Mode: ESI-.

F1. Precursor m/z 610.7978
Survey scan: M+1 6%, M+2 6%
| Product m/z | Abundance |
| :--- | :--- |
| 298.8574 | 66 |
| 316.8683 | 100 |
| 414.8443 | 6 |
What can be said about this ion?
Reads as inorganic or metal-containing ion. RT 572 s. CE 35.

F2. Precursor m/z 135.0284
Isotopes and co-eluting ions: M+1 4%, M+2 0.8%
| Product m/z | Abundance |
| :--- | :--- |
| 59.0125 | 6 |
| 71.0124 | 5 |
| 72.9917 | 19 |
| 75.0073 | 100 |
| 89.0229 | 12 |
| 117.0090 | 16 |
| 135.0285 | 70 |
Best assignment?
Mass differences fit CH2O2 to 89.0229, C2H4O2 to 75.0073. RT 566 s. CE 35.

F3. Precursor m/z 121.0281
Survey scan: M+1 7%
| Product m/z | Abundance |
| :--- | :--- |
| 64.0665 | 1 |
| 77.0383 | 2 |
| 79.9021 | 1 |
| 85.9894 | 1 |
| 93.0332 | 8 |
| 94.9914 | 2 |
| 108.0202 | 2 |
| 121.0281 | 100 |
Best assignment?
Mass differences fit CO to 93.0332, CO2 to 77.0383. By mass alone: 108.0202 C4H2N3O-. RT 566 s. CE 35.

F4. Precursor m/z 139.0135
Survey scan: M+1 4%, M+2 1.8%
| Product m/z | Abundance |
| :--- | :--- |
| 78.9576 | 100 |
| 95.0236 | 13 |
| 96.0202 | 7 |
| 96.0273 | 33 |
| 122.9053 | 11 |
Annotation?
Reads as inorganic or metal-containing ion. RT 576 s. CE 35.

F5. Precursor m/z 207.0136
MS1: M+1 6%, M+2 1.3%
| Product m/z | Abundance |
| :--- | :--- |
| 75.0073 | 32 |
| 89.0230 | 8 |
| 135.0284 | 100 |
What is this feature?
Best ion formula, uncertain: C6H7O8-. A better scan would help confirm this. RT 566 s. CE 35.

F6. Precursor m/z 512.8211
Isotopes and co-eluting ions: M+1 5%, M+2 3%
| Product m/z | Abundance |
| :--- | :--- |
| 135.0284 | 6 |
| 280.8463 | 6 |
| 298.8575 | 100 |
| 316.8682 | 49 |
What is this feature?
Reads as inorganic or metal-containing ion. RT 569 s. CE 35.

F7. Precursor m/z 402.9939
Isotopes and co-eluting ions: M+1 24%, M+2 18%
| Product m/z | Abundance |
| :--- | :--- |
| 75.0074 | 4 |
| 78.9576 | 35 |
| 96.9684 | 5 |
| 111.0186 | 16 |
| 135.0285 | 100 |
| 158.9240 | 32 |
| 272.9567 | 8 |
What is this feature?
Ion formula C9H13N2O12P2-; adduct and structure open. RT 582 s. CE 35.

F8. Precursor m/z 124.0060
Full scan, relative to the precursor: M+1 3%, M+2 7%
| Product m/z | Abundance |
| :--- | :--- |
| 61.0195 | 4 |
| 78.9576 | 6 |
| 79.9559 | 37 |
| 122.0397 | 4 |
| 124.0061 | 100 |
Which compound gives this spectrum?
Reads as inorganic or metal-containing ion. RT 576 s. CE 35.

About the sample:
Species: Mus musculus
Acquired on: Thermo Q Exactive Orbitrap
Run details: health: diabetic pregnancy (hyperglycemic); genotype: Akita diabetic dam; time: embryonic day 10; treatment: 13C-glucose infusion of dam for 3 hours; material: fetal heart
Data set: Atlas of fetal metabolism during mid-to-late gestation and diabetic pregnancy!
